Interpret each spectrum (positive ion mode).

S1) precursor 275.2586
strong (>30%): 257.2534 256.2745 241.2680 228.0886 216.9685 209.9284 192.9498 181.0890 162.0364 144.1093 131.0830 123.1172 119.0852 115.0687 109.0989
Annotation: Ion formula probably C16H35O3+. Another ion of the same compound would help confirm this. RT = 9.9 min

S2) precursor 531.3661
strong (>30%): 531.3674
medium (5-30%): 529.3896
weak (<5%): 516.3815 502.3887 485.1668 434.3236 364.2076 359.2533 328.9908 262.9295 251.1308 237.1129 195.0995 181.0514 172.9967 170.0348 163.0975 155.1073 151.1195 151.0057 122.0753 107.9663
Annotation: Ion formula probably C30H52NaO6+. A better scan would help confirm this. RT = 10.6 min

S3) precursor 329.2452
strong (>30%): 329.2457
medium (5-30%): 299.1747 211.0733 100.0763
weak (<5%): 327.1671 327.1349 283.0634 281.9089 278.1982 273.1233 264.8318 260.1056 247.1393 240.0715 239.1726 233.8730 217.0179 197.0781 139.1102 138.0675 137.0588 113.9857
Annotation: The ion is C20H34NaO2+. Another ion of the same compound would help confirm this. RT = 10.8 min

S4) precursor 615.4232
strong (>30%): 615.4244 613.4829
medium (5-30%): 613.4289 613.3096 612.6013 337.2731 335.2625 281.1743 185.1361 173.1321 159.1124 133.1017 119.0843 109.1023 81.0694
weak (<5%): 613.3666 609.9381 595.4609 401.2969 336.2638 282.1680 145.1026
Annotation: Fragments with one fitting formula: 173.1321 C13H17+, 133.1017 C10H13+, 81.0694 C6H9+. No formula scored well. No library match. RT = 11.0 min

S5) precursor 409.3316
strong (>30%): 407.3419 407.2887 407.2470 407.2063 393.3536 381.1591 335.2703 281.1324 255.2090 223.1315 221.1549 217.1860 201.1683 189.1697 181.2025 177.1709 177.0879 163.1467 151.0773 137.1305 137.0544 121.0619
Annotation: Ion formula probably C25H45O4+. A better scan would help confirm this. Some main peaks are unassigned, so the spectrum may be mixed. RT = 10.5 min

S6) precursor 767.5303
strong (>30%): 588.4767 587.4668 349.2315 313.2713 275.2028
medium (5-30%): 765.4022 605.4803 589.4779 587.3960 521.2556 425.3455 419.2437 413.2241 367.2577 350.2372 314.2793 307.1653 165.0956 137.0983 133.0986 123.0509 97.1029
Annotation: Neutral losses: C6H12O6 to 587.4668. No formula scored well. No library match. RT = 10.5 min

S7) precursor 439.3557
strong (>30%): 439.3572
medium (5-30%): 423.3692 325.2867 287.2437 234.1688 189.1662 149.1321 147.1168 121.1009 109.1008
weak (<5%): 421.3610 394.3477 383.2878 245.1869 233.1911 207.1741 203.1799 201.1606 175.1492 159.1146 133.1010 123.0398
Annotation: Ion formula probably C28H48NaO2+. RT = 11.0 min

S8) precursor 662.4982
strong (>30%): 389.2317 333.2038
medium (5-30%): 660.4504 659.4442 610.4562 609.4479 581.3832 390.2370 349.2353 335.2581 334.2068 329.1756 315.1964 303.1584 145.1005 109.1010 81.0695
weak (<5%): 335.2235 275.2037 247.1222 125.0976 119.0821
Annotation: Fragments with one fitting formula: 109.1010 C8H13+, 81.0695 C6H9+. No formula scored well. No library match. RT = 10.9 min

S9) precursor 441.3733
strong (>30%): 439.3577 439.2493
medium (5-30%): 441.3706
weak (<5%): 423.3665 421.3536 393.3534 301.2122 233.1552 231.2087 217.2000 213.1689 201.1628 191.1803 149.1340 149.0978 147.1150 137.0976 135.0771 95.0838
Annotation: Ion formula probably C30H49O2+. The call may need more than this one scan. RT = 11.0 min

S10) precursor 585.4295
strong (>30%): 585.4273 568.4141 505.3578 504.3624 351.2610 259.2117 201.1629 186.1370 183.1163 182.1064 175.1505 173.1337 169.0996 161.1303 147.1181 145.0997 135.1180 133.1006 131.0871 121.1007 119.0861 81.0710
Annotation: Fragments with one fitting formula: 121.1007 C9H13+, 119.0861 C9H11+. No formula scored well. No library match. RT = 10.9 min

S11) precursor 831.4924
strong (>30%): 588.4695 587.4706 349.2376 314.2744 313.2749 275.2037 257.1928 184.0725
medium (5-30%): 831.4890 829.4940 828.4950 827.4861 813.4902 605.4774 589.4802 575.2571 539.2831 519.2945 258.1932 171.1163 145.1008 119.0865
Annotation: Fragments with one fitting formula: 145.1008 C11H13+. No formula scored well. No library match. RT = 10.4 min

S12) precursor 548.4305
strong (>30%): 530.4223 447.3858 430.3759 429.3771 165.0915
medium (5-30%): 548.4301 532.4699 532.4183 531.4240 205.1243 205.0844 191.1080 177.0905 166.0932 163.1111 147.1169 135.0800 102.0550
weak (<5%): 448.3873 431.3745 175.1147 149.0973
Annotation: C33H58NO5+; most likely C33H57NO5 as [M+H]+. No structure assigned. RT = 10.9 min

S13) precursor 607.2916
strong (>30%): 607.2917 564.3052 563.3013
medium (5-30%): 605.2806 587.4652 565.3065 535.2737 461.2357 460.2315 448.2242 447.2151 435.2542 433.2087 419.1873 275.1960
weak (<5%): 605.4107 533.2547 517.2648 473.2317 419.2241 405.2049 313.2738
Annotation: Ion formula probably C36H39N4O5+. (p = 0.51). RT = 10.5 min.
Peak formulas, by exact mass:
607.2917 = C36H39N4O5+ precursor
563.3013 = C35H39N4O3+ (CO2 lost)
473.2317 = C30H33O5+
448.2242 = C26H30N3O4+
275.1960 = C13H27N2O4+

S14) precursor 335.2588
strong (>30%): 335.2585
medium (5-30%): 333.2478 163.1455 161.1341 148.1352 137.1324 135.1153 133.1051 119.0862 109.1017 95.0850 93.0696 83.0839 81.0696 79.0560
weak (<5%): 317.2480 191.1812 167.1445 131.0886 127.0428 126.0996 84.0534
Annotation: The ion is C21H35O3+. RT = 11.0 min

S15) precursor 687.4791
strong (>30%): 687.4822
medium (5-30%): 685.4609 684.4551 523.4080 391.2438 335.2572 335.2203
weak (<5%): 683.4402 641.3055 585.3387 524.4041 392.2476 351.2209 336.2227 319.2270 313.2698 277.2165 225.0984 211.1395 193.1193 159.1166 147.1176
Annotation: Fragments with one fitting formula: 159.1166 C12H15+, 147.1176 C11H15+. No formula scored well. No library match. RT = 10.0 min

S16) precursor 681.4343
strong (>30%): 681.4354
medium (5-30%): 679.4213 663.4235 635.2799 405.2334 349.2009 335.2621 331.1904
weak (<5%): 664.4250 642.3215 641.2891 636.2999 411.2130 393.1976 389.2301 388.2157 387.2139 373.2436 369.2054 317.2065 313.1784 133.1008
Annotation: Neutral losses: H2O to 663.4235. Fragments with one fitting formula: 133.1008 C10H13+. No formula scored well. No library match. RT = 10.1 min

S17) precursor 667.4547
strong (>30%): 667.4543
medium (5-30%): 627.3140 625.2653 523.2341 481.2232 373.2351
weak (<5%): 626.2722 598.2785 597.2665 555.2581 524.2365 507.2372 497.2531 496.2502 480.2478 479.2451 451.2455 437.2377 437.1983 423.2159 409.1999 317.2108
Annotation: Ion formula probably C39H64NaO7+. A better scan would help confirm this. RT = 10.1 min

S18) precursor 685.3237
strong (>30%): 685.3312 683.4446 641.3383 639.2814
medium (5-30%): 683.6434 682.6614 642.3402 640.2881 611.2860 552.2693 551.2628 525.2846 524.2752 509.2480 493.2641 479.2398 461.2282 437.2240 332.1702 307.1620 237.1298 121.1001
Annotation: Neutral losses: C2H6O to 639.2814. No formula scored well. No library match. RT = 11.1 min

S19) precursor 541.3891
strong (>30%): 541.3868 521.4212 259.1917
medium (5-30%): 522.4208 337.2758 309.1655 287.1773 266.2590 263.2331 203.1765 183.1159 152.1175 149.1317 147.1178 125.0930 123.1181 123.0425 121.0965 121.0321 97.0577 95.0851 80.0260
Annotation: Ion formula probably C34H53O5+. A better scan would help confirm this. RT = 10.8 min

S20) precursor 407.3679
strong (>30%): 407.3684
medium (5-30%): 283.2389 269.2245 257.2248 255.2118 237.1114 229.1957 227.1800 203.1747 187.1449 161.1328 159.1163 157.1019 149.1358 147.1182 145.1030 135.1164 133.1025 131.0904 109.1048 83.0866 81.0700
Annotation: Ion formula probably C30H47+. Another ion of the same compound would help confirm this. RT = 10.6 min

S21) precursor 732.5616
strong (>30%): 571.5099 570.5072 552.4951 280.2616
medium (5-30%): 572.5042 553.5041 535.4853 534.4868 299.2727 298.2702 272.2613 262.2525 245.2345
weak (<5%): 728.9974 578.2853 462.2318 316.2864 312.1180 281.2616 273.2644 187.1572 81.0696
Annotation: The ion is C40H78NO10+. RT = 11.0 min

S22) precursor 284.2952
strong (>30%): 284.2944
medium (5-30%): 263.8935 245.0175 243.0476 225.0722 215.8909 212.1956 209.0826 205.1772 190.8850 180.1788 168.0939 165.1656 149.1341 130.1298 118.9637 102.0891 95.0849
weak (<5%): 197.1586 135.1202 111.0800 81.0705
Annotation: Ion formula probably C18H38NO+. RT = 10.2 min

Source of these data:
Species: Citrus sinensis
Instrument: maXis 4G
Preparation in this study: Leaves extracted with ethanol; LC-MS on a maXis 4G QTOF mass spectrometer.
Method: maXis 4G LC-MS
Extract: ethanol
Material: leaf
Title: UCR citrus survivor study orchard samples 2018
